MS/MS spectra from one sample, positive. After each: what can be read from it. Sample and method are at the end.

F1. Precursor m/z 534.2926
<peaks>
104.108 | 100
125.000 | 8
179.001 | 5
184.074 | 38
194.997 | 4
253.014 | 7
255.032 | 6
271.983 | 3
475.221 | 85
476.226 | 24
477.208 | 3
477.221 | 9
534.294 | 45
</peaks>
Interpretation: A weak lead: LPC 16:0, C24H50NO7P, [M+K]+. Confidence 0.60. Observed at 777 s. Energy setting: 15.
Peak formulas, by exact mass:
  534.294: C24H50KNO7P+ (precursor)
  475.221: C21H41KO7P+
  104.108: C5H14NO+

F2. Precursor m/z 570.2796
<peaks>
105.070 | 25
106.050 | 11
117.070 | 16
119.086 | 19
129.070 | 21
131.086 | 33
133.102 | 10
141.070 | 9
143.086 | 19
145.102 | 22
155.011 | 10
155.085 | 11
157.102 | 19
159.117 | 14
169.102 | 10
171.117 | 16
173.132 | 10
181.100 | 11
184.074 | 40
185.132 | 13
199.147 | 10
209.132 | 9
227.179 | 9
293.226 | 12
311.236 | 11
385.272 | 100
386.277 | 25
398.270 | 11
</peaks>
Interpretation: Ion formula C28H45NO9P+; adduct and structure open. Class: Glycerophospholipids. Confidence 0.99. Observed at 778 s. Energy setting: 15.
Peak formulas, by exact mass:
  398.270: C25H36NO3+
  227.179: C17H23+
  209.132: C16H17+
  185.132: C14H17+
  184.074: C5H15NO4P+
  181.100: C7H18O3P+
  173.132: C13H17+
  171.117: C13H15+
  169.102: C13H13+
  159.117: C12H15+
  157.102: C12H13+
  155.085: C12H11+
  155.011: C3H8O5P+
  145.102: C11H13+
  143.086: C11H11+
  141.070: C11H9+
  133.102: C10H13+
  131.086: C10H11+
  129.070: C10H9+
  119.086: C9H11+
  117.070: C9H9+
  106.050: C3H8NO3+
  105.070: C8H9+

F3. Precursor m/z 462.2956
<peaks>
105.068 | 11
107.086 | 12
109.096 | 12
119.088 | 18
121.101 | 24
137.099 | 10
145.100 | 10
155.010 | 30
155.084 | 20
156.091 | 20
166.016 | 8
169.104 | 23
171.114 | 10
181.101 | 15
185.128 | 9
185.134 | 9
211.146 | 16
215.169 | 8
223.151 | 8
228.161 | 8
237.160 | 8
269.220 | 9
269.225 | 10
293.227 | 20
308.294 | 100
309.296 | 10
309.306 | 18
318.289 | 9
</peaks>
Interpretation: A weak lead: LPE 18:1, C23H46NO7P, [M+H-H2O]+. This ion alone may not settle the call. Confidence 0.51. Observed at 780 s. Energy setting: 15.
Peak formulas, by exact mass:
  308.294: C20H38NO+
  293.227: C22H29+
  269.225: C20H29+
  211.146: C9H24O3P+
  185.134: C14H17+
  181.101: C14H13+
  155.084: C5H16O3P+
  155.010: C3H8O5P+
  121.101: C9H13+
  107.086: C8H11+

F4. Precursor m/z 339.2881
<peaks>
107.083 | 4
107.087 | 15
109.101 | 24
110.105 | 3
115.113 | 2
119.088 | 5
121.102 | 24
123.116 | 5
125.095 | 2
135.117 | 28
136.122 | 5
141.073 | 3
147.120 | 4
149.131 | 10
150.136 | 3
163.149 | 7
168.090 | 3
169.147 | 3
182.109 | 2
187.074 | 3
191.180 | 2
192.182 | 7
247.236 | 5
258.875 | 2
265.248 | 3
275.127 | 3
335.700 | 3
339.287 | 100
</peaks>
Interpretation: Candidate ion formulas, none certain: C21H39O3+ (score 0.59, explains 34%). If C21H39O3+: fragment formulas: 191.180 C14H23+, 163.149 C12H19+, 135.117 C10H15+, 121.102 C9H13+, 109.101 C8H13+. Observed at 781 s. Energy setting: 15.

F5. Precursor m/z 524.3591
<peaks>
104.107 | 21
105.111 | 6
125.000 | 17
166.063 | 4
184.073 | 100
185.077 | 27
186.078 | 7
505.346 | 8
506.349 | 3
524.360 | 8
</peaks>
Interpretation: Ion formula probably C26H53NO7P+. The selected precursor is its M+2 isotope peak. Confidence 0.89. Observed at 782 s. Energy setting: 15.

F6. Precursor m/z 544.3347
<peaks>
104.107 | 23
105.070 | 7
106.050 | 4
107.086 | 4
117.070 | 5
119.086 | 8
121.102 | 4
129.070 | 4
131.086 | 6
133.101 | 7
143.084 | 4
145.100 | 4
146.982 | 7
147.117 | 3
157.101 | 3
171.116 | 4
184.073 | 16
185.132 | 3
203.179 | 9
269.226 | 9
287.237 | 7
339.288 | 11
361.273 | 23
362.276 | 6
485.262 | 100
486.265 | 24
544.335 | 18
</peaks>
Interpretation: Ion formula C26H52NNaO7P+; adduct and structure open. This ion alone may not settle the call. Observed at 784 s. Energy setting: 15.

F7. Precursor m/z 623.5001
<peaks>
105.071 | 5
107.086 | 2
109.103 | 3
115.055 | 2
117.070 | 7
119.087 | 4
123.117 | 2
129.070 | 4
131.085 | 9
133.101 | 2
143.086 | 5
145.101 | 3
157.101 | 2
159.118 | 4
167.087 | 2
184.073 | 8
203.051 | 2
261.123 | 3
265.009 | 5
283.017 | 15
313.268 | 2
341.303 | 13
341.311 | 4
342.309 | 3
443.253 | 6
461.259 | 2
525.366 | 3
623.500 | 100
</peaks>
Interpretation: Low-mass fragments fit 167.087 C13H11+, 157.101 C12H13+, 145.101 C11H13+, 143.086 C11H11+, 133.101 C10H13+, 131.085 C10H11+, 129.070 C10H9+, 123.117 C9H15+, 117.070 C9H9+, 115.055 C9H7+, 107.086 C8H11+, 105.071 C8H9+. Observed at 794 s. Energy setting: 15.

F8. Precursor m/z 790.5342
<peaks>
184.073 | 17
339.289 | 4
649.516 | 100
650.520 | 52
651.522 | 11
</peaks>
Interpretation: Ion formula C45H77NO8P+; adduct and structure open. Observed at 798 s. Energy setting: 15.

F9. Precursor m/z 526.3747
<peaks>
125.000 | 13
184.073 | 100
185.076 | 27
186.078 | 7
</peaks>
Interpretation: Ion formula probably C26H55NO7P+. Class: Glycerophospholipids. The selected precursor is its M+2 isotope peak. Confidence 0.89. Observed at 806 s. Energy setting: 15.

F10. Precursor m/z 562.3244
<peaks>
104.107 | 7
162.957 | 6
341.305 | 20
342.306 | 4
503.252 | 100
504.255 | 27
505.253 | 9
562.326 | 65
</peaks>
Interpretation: Ion formula C26H54KNO7P+; adduct and structure open. This ion alone may not settle the call. Observed at 806 s. Energy setting: 15.

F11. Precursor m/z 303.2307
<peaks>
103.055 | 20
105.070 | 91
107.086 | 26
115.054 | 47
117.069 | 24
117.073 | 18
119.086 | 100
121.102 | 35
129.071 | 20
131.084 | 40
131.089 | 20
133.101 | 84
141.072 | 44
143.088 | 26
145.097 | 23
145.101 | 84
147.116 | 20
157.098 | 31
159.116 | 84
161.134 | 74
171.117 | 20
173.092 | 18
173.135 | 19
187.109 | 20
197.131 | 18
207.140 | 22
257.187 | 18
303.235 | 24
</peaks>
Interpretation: Ion formula C20H31O2+; adduct and structure open. Observed at 809 s. Energy setting: 15.

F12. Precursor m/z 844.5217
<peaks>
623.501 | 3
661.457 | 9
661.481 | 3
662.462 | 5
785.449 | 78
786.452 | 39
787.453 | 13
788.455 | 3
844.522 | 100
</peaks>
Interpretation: Ion formula probably C46H80KNO8P+. This ion alone may not settle the call. Observed at 824 s. Energy setting: 15.

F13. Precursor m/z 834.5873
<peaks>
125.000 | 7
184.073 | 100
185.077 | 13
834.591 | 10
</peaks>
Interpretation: Likely the lipid PC 40:7 (C48H82NO8P, [M+H]+). The selected precursor is its M+2 isotope peak. Confidence 0.90. Observed at 831 s. Energy setting: 15.

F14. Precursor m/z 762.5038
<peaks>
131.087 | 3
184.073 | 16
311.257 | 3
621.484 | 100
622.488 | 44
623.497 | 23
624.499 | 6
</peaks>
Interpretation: Ion formula C43H73NO8P+; adduct and structure open. Observed at 846 s. Energy setting: 15.

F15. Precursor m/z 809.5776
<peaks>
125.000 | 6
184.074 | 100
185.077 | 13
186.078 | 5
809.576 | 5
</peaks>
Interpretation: Ion formula probably C45H82N2O8P+. This ion alone may not settle the call. Confidence 0.61. Observed at 847 s. Energy setting: 15.
Peak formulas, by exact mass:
  809.576: C45H82N2O8P+ (precursor)
  184.074: C5H15NO4P+
  125.000: C2H6O4P+

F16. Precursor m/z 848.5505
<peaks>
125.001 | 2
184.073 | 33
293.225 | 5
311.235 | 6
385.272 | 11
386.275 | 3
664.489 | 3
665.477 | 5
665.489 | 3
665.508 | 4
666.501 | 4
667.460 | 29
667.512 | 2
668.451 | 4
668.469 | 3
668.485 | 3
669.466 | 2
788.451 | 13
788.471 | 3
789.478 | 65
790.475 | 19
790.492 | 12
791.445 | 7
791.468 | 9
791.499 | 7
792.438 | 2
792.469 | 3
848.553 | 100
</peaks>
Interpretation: Ion formula probably C46H84KNO8P+. This ion alone may not settle the call. Observed at 857 s. Energy setting: 15.

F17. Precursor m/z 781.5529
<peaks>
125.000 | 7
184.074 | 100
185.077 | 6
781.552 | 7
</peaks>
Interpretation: Likely the lipid PC 36:5 (C44H78NO8P, [M+H]+). The selected precursor is its M+1 isotope peak. Confidence 0.87. Observed at 865 s. Energy setting: 15.

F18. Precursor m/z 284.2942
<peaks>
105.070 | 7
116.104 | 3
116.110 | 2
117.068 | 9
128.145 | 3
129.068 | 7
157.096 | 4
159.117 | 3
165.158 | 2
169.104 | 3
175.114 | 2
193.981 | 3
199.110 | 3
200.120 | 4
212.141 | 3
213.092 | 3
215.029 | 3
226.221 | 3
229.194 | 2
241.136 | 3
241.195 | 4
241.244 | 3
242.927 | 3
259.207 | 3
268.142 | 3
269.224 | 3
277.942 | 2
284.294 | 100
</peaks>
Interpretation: Ion formula probably C18H38NO+. This scan alone may not settle the call. Observed at 867 s. Energy setting: 15.

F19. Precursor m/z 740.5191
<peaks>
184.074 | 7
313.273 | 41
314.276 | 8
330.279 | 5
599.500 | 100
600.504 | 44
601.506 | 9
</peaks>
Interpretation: Ion formula C41H75NO8P+; adduct and structure open. Observed at 871 s. Energy setting: 15.

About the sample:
Acquired on: Waters SYNAPT G2-S
